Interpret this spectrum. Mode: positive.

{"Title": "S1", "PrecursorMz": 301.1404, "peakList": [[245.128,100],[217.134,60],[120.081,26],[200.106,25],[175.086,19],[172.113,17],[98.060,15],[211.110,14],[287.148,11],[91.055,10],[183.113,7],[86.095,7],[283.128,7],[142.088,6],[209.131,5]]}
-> Losses from the precursor: C8H13NO5 to 98.060. Low-mass fragments fit 120.081 C8H10N+, 91.055 C7H7+. Often a marker: 120.081 (phenylalanine immonium); isomers are possible. No formula scored well. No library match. Eluted at 57 s.

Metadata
Source given for the study: food metagenome
Instrument: maXis
Study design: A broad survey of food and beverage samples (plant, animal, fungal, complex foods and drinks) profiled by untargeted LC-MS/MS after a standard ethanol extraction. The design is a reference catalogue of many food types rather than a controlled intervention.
Sample: setting: solid material, frozen; extract: ethanol-water (19:1); material: MMs_Peanut_Chocolate_Candies; food category: food_source_complex; method: C18 reverse phase UHPLC, ESI positive, Bruker maXis impact HD
Data set: GFOP - Food - Beverage - Data set 1
Keywords: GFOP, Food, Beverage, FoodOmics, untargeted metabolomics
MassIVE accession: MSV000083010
